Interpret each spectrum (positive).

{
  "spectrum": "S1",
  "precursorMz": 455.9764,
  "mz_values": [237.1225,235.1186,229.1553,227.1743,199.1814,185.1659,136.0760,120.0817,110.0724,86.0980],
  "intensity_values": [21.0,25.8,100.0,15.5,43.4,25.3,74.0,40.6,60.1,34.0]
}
No annotation. Retention 228 s.

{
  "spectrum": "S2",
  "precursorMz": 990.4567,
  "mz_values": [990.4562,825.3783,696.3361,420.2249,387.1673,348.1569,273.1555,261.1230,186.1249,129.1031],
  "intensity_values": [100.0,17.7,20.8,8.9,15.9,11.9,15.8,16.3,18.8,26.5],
  "ion": ["precursor","","","","","","","","C8H16N3O2+",""]
}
Best ion formula, uncertain: C48H64N9O14+. Estimated probability 0.67. Retention 228 s.

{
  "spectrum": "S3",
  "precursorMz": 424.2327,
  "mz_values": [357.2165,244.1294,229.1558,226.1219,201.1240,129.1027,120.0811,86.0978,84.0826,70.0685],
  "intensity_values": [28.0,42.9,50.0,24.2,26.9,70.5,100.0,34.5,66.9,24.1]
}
No confident match or formula. Retention 229 s.

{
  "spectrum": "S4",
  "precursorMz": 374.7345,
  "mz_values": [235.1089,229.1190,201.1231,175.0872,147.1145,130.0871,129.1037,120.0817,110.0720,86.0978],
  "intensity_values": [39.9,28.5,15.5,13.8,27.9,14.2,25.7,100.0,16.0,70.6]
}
By mass alone: 130.0871 C6H12NO2+. Retention 229 s.

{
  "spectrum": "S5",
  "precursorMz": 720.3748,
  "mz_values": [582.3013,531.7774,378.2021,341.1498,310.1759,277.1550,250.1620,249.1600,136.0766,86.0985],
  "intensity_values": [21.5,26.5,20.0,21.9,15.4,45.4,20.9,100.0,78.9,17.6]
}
No confident match or formula. Retention 230 s.

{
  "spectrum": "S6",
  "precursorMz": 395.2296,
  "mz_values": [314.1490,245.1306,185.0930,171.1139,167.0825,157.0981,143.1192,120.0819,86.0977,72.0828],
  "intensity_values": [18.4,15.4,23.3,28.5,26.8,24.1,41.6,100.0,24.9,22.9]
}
By mass alone: 157.0981 C7H13N2O2+, 143.1192 C7H15N2O+. Retention 231 s.

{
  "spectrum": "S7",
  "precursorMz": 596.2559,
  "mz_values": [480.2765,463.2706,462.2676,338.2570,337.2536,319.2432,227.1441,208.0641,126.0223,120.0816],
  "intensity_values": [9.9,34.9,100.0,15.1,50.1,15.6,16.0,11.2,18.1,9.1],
  "ion": ["","","","","C24H33O+","C24H31+","C16H19O+","C7H14NO4S+","C2H8NO3S+",""]
}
Tentatively 3-Sulfocholyltaurine, CC(CCC(=O)NCCS(=O)(=O)O)C1CCC2C3C(O)CC4CC(OS(=O)(=O)O)CCC4(C)C3CC(O)C12C or a related isomer (C26H45NO10S2, [M+H]+). Class: Steroids and steroid derivatives. Estimated probability 0.52. Retention 233 s.
Ranked candidates for C26H45NO10S2 [M+H]+: 3-Sulfocholyltaurine, CC(CCC(=O)NCCS(=O)(=O)O)C1CCC2C3C(O)CC4CC(OS(=O)(=O)O)CCC4(C)C3CC(O)C12C 0.40; CC(CCC(=O)NCCS(=O)(=O)O)C1CCC2C3C(OS(=O)(=O)O)CC4CC(O)CCC4(C)C3CC(O)C12C 0.13; CC(CCC(=O)NCCS(=O)(=O)O)C1CCC2C3C(OS(=O)(=O)O)C(O)C4CC(O)CCC4(C)C3CCC12C 0.06; none of these 0.41

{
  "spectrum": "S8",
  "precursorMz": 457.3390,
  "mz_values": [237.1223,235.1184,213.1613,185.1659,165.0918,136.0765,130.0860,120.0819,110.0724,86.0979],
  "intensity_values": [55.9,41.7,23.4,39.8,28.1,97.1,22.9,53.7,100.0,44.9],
  "ion": ["","","C11H21N2O2+","C10H21N2O+","C10H13O2+","","C6H12NO2+","","C5H8N3+",""]
}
Likely formula C23H44N4O5 ([M+H]+, ion C23H45N4O5+). This scan alone may not settle the call. Estimated probability 0.72. Retention 233 s.

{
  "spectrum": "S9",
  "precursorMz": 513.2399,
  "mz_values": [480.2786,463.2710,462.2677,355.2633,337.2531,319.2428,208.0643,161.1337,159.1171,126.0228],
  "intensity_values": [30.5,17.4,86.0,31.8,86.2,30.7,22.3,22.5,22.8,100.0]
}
By mass alone: 161.1337 C12H17+, 159.1171 C12H15+. Retention 234 s.

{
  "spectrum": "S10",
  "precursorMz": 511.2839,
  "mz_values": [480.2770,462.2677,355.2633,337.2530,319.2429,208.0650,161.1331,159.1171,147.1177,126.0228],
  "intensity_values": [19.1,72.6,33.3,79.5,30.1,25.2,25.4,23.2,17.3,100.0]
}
By mass alone: 161.1331 C12H17+, 159.1171 C12H15+, 147.1177 C11H15+. Retention 235 s.

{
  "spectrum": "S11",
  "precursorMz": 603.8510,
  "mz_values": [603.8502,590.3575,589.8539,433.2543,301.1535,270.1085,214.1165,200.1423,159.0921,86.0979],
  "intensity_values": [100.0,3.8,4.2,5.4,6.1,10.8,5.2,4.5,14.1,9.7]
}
By mass alone: 159.0921 C10H11N2+. Retention 242 s.

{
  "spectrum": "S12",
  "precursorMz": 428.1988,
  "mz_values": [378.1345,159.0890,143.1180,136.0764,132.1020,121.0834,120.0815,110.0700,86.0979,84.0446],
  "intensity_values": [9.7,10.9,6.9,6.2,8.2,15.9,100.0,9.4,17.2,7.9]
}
By mass alone: 84.0446 C4H6NO+. Retention 243 s.

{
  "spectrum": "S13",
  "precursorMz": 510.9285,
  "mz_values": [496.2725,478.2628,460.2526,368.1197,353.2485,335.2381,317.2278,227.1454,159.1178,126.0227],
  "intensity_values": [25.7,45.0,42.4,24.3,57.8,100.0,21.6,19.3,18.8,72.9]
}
By mass alone: 159.1178 C12H15+. Retention 244 s.

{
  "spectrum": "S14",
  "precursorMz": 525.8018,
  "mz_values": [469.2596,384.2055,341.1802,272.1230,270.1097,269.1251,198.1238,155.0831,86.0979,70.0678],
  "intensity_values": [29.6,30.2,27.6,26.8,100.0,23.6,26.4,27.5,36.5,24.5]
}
Not annotated. Retention 246 s.

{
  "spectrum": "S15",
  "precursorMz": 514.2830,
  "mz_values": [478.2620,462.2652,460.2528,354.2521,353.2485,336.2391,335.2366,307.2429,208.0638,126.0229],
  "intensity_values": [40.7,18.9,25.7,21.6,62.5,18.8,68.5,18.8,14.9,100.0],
  "ion": ["C26H40NO5S+ (loss of 2 H2O)","","C26H38NO4S+ (loss of 3 H2O)","","C24H33O2+ (loss of C2H11NO5S)","","C24H31O+ (loss of C2H13NO6S)","C23H31+","C7H14NO4S+","C2H8NO3S+"]
}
[M+H]+ of C26H43NO7S; best candidate, uncertain: 7-oxo-taurodeoxycholate, CC(CCC(=O)NCCS(=O)(=O)O)C1CCC2C3C(=O)CC4CC(O)CCC4(C)C3CC(O)C12C. Class: Steroids and steroid derivatives. Estimated probability 0.68. Retention 247 s.
Ranked candidates for C26H43NO7S [M+H]+: 7-oxo-taurodeoxycholate, CC(CCC(=O)NCCS(=O)(=O)O)C1CCC2C3C(=O)CC4CC(O)CCC4(C)C3CC(O)C12C 0.68; none of these 0.32

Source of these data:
Sample origin: Mus musculus
Instrument: impact
Run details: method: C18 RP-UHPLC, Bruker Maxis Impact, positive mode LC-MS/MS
